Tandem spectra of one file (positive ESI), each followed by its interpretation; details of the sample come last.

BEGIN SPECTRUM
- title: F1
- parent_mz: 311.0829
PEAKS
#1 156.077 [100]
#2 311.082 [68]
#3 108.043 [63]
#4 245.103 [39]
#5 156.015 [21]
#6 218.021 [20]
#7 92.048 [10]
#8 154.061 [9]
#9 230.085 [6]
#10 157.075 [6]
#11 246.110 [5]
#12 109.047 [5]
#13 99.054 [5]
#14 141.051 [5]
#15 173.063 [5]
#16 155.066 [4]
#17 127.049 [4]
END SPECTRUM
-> [M+H]+ of C12H14N4O4S, probably Sulfadimethoxine, COc1cc(NS(=O)(=O)c2ccc(N)cc2)nc(OC)n1. Class: Benzene and substituted derivatives. tR 174 s.
Peak assignments: 311.082 C12H15N4O4S+ (precursor); 245.103 C12H13N4O2+ loss of H2O2S; 173.063 C8H13O2S+; 157.075 C10H9N2+; 156.077 C6H10N3O2+; 154.061 C6H8N3O2+; 127.049 C5H7N2O2+; 99.054 C4H7N2O+; 92.048 C6H6N+
Chance of each structure for C12H14N4O4S [M+H]+: Sulfadimethoxine, COc1cc(NS(=O)(=O)c2ccc(N)cc2)nc(OC)n1 0.78; sulphamoprine, COc1cc(OC)nc(NS(=O)(=O)c2ccc(N)cc2)n1 0.09; Sulfadoxine, COc1ncnc(NS(=O)(=O)c2ccc(N)cc2)c1OC 0.05; something else 0.08

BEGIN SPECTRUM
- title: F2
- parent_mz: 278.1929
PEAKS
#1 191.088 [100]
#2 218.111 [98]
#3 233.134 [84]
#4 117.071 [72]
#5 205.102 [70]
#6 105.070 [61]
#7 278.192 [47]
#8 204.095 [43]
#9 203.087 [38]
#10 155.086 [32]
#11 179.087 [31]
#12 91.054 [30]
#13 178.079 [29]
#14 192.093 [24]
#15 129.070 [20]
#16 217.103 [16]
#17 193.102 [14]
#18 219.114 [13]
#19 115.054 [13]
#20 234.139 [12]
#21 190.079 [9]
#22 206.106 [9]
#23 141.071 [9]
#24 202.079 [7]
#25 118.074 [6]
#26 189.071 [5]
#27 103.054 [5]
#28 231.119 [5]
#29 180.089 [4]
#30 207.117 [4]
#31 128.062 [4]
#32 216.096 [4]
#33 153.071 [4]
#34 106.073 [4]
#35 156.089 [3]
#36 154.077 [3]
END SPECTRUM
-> Composition C20H24N+; not identified further. Class: Dibenzocycloheptenes. tR 201 s.
Peak assignments: 278.192 C20H24N+ (precursor); 233.134 C18H17+ loss of C2H7N; 207.117 C16H15+ loss of C4H9N; 205.102 C16H13+ loss of C4H11N; 193.102 C15H13+ loss of C5H11N; 179.087 C14H11+ loss of C6H13N; 155.086 C12H11+; 141.071 C11H9+; 129.070 C10H9+; 117.071 C9H9+; 115.054 C9H7+; 105.070 C8H9+; 103.054 C8H7+; 91.054 C7H7+

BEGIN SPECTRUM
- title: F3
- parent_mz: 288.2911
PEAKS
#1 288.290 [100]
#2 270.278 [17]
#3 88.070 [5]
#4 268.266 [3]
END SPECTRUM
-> C17H38NO2+; most likely C17H37NO2 as [M+H]+. No structure assigned. tR 258 s.
Peak assignments: 288.290 C17H38NO2+ (precursor); 270.278 C17H36NO+ loss of H2O

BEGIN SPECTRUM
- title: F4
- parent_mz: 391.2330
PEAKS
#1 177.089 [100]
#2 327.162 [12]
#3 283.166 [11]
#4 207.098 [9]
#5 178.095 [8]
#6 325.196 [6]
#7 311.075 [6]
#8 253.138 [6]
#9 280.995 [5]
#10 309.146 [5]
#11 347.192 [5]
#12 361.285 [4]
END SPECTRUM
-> C15H31N6O6+; most likely C15H30N6O6 as [M+H]+. No structure assigned. Class: Organonitrogen compounds. tR 79 s.
Peak assignments: 347.192 C14H27N4O6+ loss of CH4N2; 327.162 C14H23N4O5+ loss of CH8N2O; 325.196 C14H25N6O3+ loss of CH6O3; 253.138 C9H21N2O6+
Chance of each structure for C15H30N6O6 [M+H]+: Hexa(methoxymethyl)melamine, COCN(COC)c1nc(N(COC)COC)nc(N(COC)COC)n1 0.30; something else 0.70

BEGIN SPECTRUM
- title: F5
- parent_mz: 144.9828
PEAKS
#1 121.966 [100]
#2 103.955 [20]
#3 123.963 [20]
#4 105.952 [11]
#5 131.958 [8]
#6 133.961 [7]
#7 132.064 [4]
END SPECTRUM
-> Likely inorganic or metal-containing ion. tR 512 s.

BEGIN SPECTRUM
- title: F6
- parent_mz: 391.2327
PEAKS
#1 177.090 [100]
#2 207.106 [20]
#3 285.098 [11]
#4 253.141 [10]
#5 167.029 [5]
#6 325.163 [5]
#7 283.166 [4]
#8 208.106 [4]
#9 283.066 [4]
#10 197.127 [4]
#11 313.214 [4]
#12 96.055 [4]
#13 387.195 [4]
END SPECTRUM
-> C15H31N6O6+; most likely C15H30N6O6 as [M+H]+. No structure assigned. Class: Organonitrogen compounds. tR 100 s.
Peak assignments: 325.163 C13H21N6O4+ loss of C2H10O2; 177.090 C11H13O2+; 167.029 C3H7N2O6+
Chance of each structure for C15H30N6O6 [M+H]+: Hexa(methoxymethyl)melamine, COCN(COC)c1nc(N(COC)COC)nc(N(COC)COC)n1 0.30; something else 0.70

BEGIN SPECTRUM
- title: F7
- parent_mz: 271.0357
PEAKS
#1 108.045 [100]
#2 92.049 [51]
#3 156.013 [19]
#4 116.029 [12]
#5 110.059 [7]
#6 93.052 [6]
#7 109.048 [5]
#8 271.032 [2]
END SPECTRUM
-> [M+H]+ of C9H10N4O2S2; best candidate, uncertain: sulfamethizole, Cc1nnc(NS(=O)(=O)c2ccc(N)cc2)s1. tR 113 s.
Peak assignments: 271.032 C9H11N4O2S2+ (precursor); 110.059 C6H8NO+; 108.045 C6H6NO+; 92.049 C6H6N+
Chance of each structure for C9H10N4O2S2 [M+H]+: sulfamethizole, Cc1nnc(NS(=O)(=O)c2ccc(N)cc2)s1 0.67; something else 0.33

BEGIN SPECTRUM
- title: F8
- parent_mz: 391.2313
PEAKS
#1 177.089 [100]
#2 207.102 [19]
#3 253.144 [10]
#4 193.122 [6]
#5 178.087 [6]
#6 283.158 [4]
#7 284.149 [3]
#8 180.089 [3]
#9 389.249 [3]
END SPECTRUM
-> [M+H]+ of C15H30N6O6, probably Hexa(methoxymethyl)melamine, COCN(COC)c1nc(N(COC)COC)nc(N(COC)COC)n1. Class: Organonitrogen compounds. tR 486 s.
Peak assignments: 283.158 C9H23N4O6+; 178.087 C10H12NO2+
Chance of each structure for C15H30N6O6 [M+H]+: Hexa(methoxymethyl)melamine, COCN(COC)c1nc(N(COC)COC)nc(N(COC)COC)n1 0.89; something else 0.11

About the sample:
Preparation in this study: Extraction in 2:2:1 ethyl acetate:methanol:water, resuspended in 9:1 methanol:water with glycocholic acid; Agilent 1290 UHPLC C18 Kinetex column, Maxis QTOF, positive ESI, data-dependent MS/MS.
Material: retention time standard mix
Run type: standard
Study: 3D Nightshades Soils, Blanks, Standards
Tags: Plants, Soil, Untargeted Metabolomics, Metabolomics
